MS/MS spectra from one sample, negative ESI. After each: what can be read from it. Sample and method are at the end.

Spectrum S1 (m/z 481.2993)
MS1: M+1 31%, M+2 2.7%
BIG PEAKS [40-100%]: 481.299 [C27H45O5S- (precursor)],96.960 [HO4S-] | SMALL PEAKS [0-10%]: 67.955,67.951
Which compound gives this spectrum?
C27H45O5S-; most likely C27H46O5S as [M-H]-. No structure assigned. Likely class: Steroids and steroid derivatives. A better scan would help confirm this. It comes off at 15.0 min. Energy setting: 30.
Possible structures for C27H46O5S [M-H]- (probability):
larsucosterol, CC(CCCC(C)(C)O)C1CCC2C3CC=C4CC(OS(=O)(=O)O)CCC4(C)C3CCC12C (0.14)
hydroxycholesterol 24-sulfate, CC(C)C(CCC(C)C1CCC2C3CC=C4CC(O)CCC4(C)C3CCC12C)OS(=O)(=O)O (0.09)
hydroxycholesterol 3-sulfate, CC(C)C(O)CCC(C)C1CCC2C3CC=C4CC(OS(=O)(=O)O)CCC4(C)C3CCC12C (0.07)
26-hydroxycholesterol 3-sulfate, CC(CO)CCCC(C)C1CCC2C3CC=C4CC(OS(=O)(=O)O)CCC4(C)C3CCC12C (0.04)
CC(CCCC(C)C1CCC2C3CC=C4CCCCC4(C)C3CCC12C)C(O)OS(=O)(=O)O (0.04)
other (0.62)

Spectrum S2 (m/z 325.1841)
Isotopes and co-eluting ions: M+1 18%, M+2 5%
BIG PEAKS [40-100%]: 325.184 [C18H29O3S- (precursor)] | SMALL PEAKS [0-10%]: 309.260,184.019,183.012 [C8H7O3S-],165.979,139.075,94.011,60.021,53.934
Best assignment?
Tentatively Dodecylbenzenesulfonic acid, CCCCCCCCCCCCc1ccc(S(=O)(=O)O)cc1 or a related isomer (C18H30O3S, [M-H]-). Likely class: Benzene and substituted derivatives. It comes off at 15.1 min. Energy setting: 30.
Possible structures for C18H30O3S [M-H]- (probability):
Dodecylbenzenesulfonic acid, CCCCCCCCCCCCc1ccc(S(=O)(=O)O)cc1 (0.56)
4-dodecan-3-ylbenzenesulfonic acid, CCCCCCCCCC(CC)c1ccc(S(=O)(=O)O)cc1 (0.06)
other (0.38)

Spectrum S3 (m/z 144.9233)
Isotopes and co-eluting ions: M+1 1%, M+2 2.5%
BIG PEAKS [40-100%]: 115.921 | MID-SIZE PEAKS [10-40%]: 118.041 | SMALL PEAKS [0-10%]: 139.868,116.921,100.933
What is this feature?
Likely inorganic or metal-containing ion. A better scan would help confirm this. It comes off at 15.1 min. Energy setting: 30.

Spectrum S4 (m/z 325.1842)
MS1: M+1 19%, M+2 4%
BIG PEAKS [40-100%]: 325.184 [C18H29O3S- (precursor)] | SMALL PEAKS [0-10%]: 184.019 [C8H8O3S-•],183.012 [C8H7O3S-],163.059 [C10H11S-]
What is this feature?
Tentatively Dodecylbenzenesulfonic acid, CCCCCCCCCCCCc1ccc(S(=O)(=O)O)cc1 or a related isomer (C18H30O3S, [M-H]-). Likely class: Benzene and substituted derivatives. It comes off at 15.3 min. Energy setting: 30.
Possible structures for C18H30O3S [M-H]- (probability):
Dodecylbenzenesulfonic acid, CCCCCCCCCCCCc1ccc(S(=O)(=O)O)cc1 (0.48)
4-dodecan-3-ylbenzenesulfonic acid, CCCCCCCCCC(CC)c1ccc(S(=O)(=O)O)cc1 (0.07)
2-dodecylbenzenesulfonic acid, CCCCCCCCCCCCc1ccccc1S(=O)(=O)O (0.04)
4-(4,6,8-trimethylnonan-2-yl)benzenesulfonic acid, CC(C)CC(C)CC(C)CC(C)c1ccc(S(=O)(=O)O)cc1 (0.03)
other (0.38)

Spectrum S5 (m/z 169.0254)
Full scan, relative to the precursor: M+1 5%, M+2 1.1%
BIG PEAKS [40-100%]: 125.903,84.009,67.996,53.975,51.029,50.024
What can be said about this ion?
Ion formula probably C6H5N2O4-. Some main peaks are unassigned, so the spectrum may be mixed. It comes off at 15.5 min. Energy setting: 30.

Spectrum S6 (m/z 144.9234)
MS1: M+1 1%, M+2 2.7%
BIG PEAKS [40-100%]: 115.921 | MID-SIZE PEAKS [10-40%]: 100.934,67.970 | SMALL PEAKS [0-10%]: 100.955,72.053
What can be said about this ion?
Likely inorganic or metal-containing ion. It comes off at 15.7 min. Energy setting: 30.

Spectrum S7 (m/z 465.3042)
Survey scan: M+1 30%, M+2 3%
BIG PEAKS [40-100%]: 465.304 [C27H45O4S- (precursor)],96.960 [HO4S-] | SMALL PEAKS [0-10%]: 67.986,67.982
Best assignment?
[M-H]- of C27H46O4S; probably cholesterol sulfate, CC(C)CCCC(C)C1CCC2C3CC=C4CC(OS(=O)(=O)O)CCC4(C)C3CCC12C or a near isomer. It comes off at 15.9 min. Energy setting: 30.
Possible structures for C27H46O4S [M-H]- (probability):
cholesterol sulfate, CC(C)CCCC(C)C1CCC2C3CC=C4CC(OS(=O)(=O)O)CCC4(C)C3CCC12C (0.36)
CC(CCC(C)(C)C)C1CCC2C3CC=C4CC(OS(=O)(=O)O)CCC4(C)C3CCC12C (0.06)
CCC(C)CCC(C)C1CCC2C3CC=C4CC(OS(=O)(=O)O)CCC4(C)C3CCC12C (in silico) (0.03)
other (0.55)

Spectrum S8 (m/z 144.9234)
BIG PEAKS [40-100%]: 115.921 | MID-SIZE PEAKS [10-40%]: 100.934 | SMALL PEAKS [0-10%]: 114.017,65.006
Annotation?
Likely inorganic or metal-containing ion. It comes off at 15.9 min. Energy setting: 30.

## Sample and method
Instrument: Thermo Scientific Q Exactive Plus
